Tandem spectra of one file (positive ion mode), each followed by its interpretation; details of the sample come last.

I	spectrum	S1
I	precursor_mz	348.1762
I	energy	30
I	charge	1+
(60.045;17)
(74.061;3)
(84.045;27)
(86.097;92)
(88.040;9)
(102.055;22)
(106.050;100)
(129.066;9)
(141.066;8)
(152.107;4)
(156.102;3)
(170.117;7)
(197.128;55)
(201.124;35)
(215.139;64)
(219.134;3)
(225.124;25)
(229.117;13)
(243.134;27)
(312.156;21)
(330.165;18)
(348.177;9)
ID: Tentatively Glu-Leu-Ser, CC(C)CC(NC(=O)C(N)CCC(=O)O)C(=O)NC(CO)C(=O)O or a related isomer (C14H25N3O7, [M+H]+). Class: Polypeptides. Elutes at 127 s.
Peaks: 60.045 C2H6NO+; 84.045 C4H6NO+; 86.097 C5H12N+; 88.040 C3H6NO2+; 102.055 C4H8NO2+; 106.050 C3H8NO3+; 129.066 C5H9N2O2+; 141.066 C6H9N2O2+; 170.117 C9H16NO2+ (loss of C5H10N2O5); 197.128 C10H17N2O2+ (loss of C4H9NO5); 201.124 C9H17N2O3+ (loss of C5H9NO4); 215.139 C10H19N2O3+ (loss of C4H7NO4); 225.124 C11H17N2O3+ (loss of C3H9NO4); 243.134 C11H19N2O4+ (loss of C3H7NO3); 312.156 C14H22N3O5+ (loss of 2 H2O); 330.165 C14H24N3O6+ (loss of H2O); 348.177 precursor
Ranked candidates for C14H25N3O7 [M+H]+: 0.05 Glu-Leu-Ser, CC(C)CC(NC(=O)C(N)CCC(=O)O)C(=O)NC(CO)C(=O)O; 0.04 Leu-Glu-Ser, CC(C)CC(N)C(=O)NC(CCC(=O)O)C(=O)NC(CO)C(=O)O; 0.04 Ile-Glu-Ser, CCC(C)C(N)C(=O)NC(CCC(=O)O)C(=O)NC(CO)C(=O)O; 0.87 not listed

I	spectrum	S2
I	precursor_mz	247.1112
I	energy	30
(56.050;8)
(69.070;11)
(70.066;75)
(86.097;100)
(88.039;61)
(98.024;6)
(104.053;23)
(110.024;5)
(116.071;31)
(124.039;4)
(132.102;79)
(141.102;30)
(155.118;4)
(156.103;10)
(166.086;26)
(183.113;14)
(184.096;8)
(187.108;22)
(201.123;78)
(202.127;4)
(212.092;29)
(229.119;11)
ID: Best ion formula, uncertain: C10H19N2O3S+. Class: Carboxylic acids and derivatives. The spectrum may be mixed. Elutes at 130 s.
Peaks: 56.050 C3H6N+ (loss of C7H13NO3S); 69.070 C5H9+ (loss of C5H10N2O3S); 70.066 C4H8N+ (loss of C6H11NO3S); 86.097 C5H12N+ (loss of C5H7NO3S); 88.039 C3H6NO2+ (loss of C7H13NOS); 98.024 C4H4NO2+ (loss of C6H15NOS); 104.053 C4H10NS+ (loss of C6H9NO3); 110.024 C5H4NO2+ (loss of C5H15NOS); 116.071 C5H10NO2+ (loss of C5H9NOS); 132.102 C6H14NO2+ (loss of C4H5NOS); 141.102 C7H13N2O+ (loss of C3H6O2S); 155.118 C8H15N2O+ (loss of C2H4O2S); 156.103 C8H14NO2+ (loss of C2H5NOS); 166.086 C9H12NO2+ (loss of CH7NOS); 183.113 C9H15N2O2+ (loss of CH4OS); 184.096 C9H14NO3+ (loss of CH5NS); 187.108 C8H15N2O3+ (loss of C2H4S); 201.123 C9H17N2O3+ (loss of CH2S)
Ranked candidates for C10H18N2O3S [M+H]+: 0.11 Prolyl-Methionine, CSCCC(NC(=O)C1CCCN1)C(=O)O; 0.89 not listed

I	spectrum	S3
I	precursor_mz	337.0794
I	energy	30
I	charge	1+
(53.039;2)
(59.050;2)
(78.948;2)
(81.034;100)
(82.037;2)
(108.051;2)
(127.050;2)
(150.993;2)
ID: Likely formula C11H17N2O8P ([M+H]+, ion C11H18N2O8P+). Elutes at 130 s.
Peaks: 81.034 C5H5O+
Ranked candidates for C11H17N2O8P [M+H]+: 0.10 COP(=O)(O)OCC1OC(n2cc(C)c(=O)[nH]c2=O)CC1O; 0.10 COC1CC(n2cc(C)c(=O)[nH]c2=O)OC1COP(=O)(O)O; 0.03 Cc1cn(C2CC(O)C(COCP(=O)(O)O)O2)c(=O)[nH]c1=O; 0.77 not listed

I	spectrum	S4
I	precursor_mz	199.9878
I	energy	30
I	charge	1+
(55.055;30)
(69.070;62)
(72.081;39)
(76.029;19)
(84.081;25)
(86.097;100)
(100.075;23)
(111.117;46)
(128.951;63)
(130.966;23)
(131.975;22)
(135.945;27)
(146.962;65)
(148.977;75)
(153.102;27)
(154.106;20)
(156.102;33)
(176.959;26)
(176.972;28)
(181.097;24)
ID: Probably not a sample metabolite as such: iron adduct ion, FeC5H8N2O3+. Elutes at 131 s.

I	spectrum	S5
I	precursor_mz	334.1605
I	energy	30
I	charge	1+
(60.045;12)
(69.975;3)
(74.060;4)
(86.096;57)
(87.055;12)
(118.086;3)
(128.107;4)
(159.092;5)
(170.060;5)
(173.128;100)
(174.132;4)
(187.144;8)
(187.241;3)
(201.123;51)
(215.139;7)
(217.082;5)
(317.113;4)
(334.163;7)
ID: Likely formula C13H23N3O7 ([M+H]+, ion C13H24N3O7+). Class: Polypeptides. Elutes at 146 s.
Peaks: 60.045 C2H6NO+; 86.096 C5H12N+; 87.055 C3H7N2O+; 128.107 C7H14NO+; 159.092 C10H11N2+ (loss of C3H13NO7); 170.060 C11H8NO+ (loss of C2H16N2O6); 173.128 C8H17N2O2+ (loss of C5H7NO5); 187.144 C9H19N2O2+ (loss of C4H5NO5); 201.123 C9H17N2O3+ (loss of C4H7NO4); 215.139 C10H19N2O3+ (loss of C3H5NO4); 217.082 C8H13N2O5+ (loss of C5H11NO2); 334.163 precursor
Ranked candidates for C13H23N3O7 [M+H]+: 0.11 Ser-Leu-Asp, CC(C)CC(NC(=O)C(N)CO)C(=O)NC(CC(=O)O)C(=O)O; 0.03 Ser-Ile-Asp, CCC(C)C(NC(=O)C(N)CO)C(=O)NC(CC(=O)O)C(=O)O; 0.86 not listed

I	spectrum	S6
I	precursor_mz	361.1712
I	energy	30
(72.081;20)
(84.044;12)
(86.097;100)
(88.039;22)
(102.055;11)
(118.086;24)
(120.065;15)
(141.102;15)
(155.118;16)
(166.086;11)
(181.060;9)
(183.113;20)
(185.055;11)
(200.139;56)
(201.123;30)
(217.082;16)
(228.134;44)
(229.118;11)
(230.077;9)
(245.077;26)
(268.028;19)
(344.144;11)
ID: Tentatively Asp-Asn-Leu, CC(C)CC(NC(=O)C(CC(N)=O)NC(=O)C(N)CC(=O)O)C(=O)O or a related isomer (C14H24N4O7, [M+H]+). Class: Polypeptides. Elutes at 150 s.
Peaks: 72.081 C4H10N+; 84.044 C4H6NO+; 86.097 C5H12N+; 88.039 C3H6NO2+; 102.055 C4H8NO2+; 118.086 C5H12NO2+; 120.065 C4H10NO3+; 141.102 C7H13N2O+; 155.118 C8H15N2O+; 166.086 C9H12NO2+ (loss of C5H13N3O5); 181.060 C8H9N2O3+ (loss of C6H16N2O4); 183.113 C9H15N2O2+ (loss of C5H10N2O5); 185.055 C7H9N2O4+ (loss of C7H16N2O3); 200.139 C9H18N3O2+ (loss of C5H7NO5); 201.123 C9H17N2O3+ (loss of C5H8N2O4); 217.082 C8H13N2O5+ (loss of C6H12N2O2); 228.134 C10H18N3O3+ (loss of C4H7NO4); 229.118 C10H17N2O4+ (loss of C4H8N2O3); 230.077 C8H12N3O5+ (loss of C6H13NO2); 245.077 C9H13N2O6+ (loss of C5H12N2O); 344.144 C14H22N3O7+ (loss of NH3)

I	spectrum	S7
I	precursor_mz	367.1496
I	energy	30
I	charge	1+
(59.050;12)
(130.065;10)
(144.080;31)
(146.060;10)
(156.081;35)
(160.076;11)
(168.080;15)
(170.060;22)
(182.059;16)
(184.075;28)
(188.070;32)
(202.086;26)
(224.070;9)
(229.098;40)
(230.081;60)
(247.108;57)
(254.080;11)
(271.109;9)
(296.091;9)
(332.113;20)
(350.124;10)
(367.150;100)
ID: Mass differences fit NH3 to 350.124, H2O + NH3 to 332.113. Tentative formulas, best first: C17H23N2O7+ (score 0.91, explains 100%). Top candidate: [M+H]+ of C17H22N2O7. Assuming C17H23N2O7+: assigned ions: 350.124 C17H20NO7+, 332.113 C17H18NO6+, 296.091 C17H14NO4+, 271.109 C15H15N2O3+, 254.080 C15H12NO3+, 247.108 C13H15N2O3+, 230.081 C13H12NO3+, 229.098 C13H13N2O2+, 224.070 C14H10NO2+, 202.086 C12H12NO2+, 188.070 C11H10NO2+, 184.075 C12H10NO+, 182.059 C12H8NO+, 170.060 C11H8NO+, 168.080 C12H10N+, 160.076 C10H10NO+, 156.081 C11H10N+, 146.060 C9H8NO+, 144.080 C10H10N+, 130.065 C9H8N+, 59.050 C3H7O+. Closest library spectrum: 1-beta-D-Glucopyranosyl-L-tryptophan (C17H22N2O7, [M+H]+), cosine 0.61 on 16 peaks; too weak to name it. Elutes at 150 s.

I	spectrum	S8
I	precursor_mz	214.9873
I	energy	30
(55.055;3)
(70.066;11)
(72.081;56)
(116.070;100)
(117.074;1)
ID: No annotation. The spectrum may be mixed. Elutes at 150 s.

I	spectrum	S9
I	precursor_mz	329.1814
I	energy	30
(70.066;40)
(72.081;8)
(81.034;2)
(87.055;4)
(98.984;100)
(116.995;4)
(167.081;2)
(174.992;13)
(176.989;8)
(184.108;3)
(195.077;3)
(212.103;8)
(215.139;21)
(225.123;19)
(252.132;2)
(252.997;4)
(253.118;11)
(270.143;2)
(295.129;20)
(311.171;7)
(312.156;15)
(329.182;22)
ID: Best ion formula, uncertain: C14H25N4O5+. Much of the strong signal is not assigned to this ion. Elutes at 156 s.

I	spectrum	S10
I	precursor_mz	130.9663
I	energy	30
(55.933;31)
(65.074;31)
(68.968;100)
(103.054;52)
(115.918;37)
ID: Reads as inorganic or metal-containing ion. The spectrum may be mixed. Elutes at 160 s.

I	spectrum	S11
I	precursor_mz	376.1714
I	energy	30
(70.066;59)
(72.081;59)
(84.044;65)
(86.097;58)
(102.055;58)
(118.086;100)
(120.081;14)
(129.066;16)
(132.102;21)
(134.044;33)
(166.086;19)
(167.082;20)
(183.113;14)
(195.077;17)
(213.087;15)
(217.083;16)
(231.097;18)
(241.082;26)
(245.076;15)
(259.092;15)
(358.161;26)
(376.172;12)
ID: Tentatively Glu-Glu-Val, CC(C)C(NC(=O)C(CCC(=O)O)NC(=O)C(N)CCC(=O)O)C(=O)O or a related isomer (C15H25N3O8, [M+H]+). Elutes at 163 s.
Peaks: 70.066 C4H8N+; 72.081 C4H10N+; 84.044 C4H6NO+; 86.097 C5H12N+; 102.055 C4H8NO2+; 118.086 C5H12NO2+; 120.081 C8H10N+; 129.066 C5H9N2O2+; 132.102 C6H14NO2+; 134.044 C4H8NO4+; 166.086 C9H12NO2+; 167.082 C8H11N2O2+; 183.113 C9H15N2O2+ (loss of C6H11NO6); 195.077 C9H11N2O3+ (loss of C6H15NO5); 213.087 C9H13N2O4+ (loss of C6H13NO4); 217.083 C8H13N2O5+ (loss of C7H13NO3); 231.097 C9H15N2O5+ (loss of C6H11NO3); 241.082 C10H13N2O5+ (loss of C5H13NO3); 245.076 C9H13N2O6+ (loss of C6H13NO2); 259.092 C10H15N2O6+ (loss of C5H11NO2); 358.161 C15H24N3O7+ (loss of H2O); 376.172 precursor
Ranked candidates for C15H25N3O8 [M+H]+: 0.54 Glu-Glu-Val, CC(C)C(NC(=O)C(CCC(=O)O)NC(=O)C(N)CCC(=O)O)C(=O)O; 0.04 Glu-Val-Glu, CC(C)C(NC(=O)C(N)CCC(=O)O)C(=O)NC(CCC(=O)O)C(=O)O; 0.42 not listed

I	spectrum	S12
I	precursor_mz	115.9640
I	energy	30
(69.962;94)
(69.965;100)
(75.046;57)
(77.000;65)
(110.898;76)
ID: Reads as inorganic or metal-containing ion. The spectrum may be mixed. Elutes at 166 s.

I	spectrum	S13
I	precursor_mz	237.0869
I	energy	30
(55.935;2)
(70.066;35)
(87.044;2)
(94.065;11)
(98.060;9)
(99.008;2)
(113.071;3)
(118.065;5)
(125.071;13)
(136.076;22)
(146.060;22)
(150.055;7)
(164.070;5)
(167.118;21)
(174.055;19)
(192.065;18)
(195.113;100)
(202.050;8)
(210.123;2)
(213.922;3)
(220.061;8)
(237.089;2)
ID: The ion is C11H13N2O4+. Elutes at 169 s.
Peaks: 70.066 C4H8N+ (loss of C7H5NO4); 94.065 C6H8N+ (loss of C5H5NO4); 98.060 C5H8NO+ (loss of C6H5NO3); 118.065 C8H8N+ (loss of C3H5NO4); 125.071 C6H9N2O+ (loss of C5H4O3); 136.076 C8H10NO+ (loss of C3H3NO3); 146.060 C9H8NO+ (loss of C2H5NO3); 150.055 C8H8NO2+ (loss of C3H5NO2); 164.070 C9H10NO2+ (loss of C2H3NO2); 174.055 C10H8NO2+ (loss of CH5NO2); 192.065 C10H10NO3+ (loss of CH3NO); 202.050 C11H8NO3+ (loss of H2O + NH3); 220.061 C11H10NO4+ (loss of NH3); 237.089 precursor

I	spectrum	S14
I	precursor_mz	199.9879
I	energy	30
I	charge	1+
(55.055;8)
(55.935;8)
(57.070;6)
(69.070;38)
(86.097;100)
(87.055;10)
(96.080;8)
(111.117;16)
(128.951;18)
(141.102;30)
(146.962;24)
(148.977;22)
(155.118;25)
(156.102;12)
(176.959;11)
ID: Probably not a sample metabolite as such: iron adduct ion, FeC5H8N2O3+. Elutes at 175 s.

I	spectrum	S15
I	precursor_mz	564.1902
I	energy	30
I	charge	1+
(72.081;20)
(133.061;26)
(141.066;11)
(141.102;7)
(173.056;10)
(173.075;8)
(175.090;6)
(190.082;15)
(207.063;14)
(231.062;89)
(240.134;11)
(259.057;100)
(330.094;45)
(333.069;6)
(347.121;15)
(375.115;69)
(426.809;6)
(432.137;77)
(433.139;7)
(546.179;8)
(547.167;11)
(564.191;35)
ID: Fragments with one fitting formula: 173.056 C6H9N2O4+, 141.102 C7H13N2O+, 141.066 C6H9N2O2+, 72.081 C4H10N+. Tentative formulas, best first: C28H30N5O6S+ (score 0.20, explains 100%). Elutes at 176 s.

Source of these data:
MS platform: Thermo Scientific Q Exactive Plus
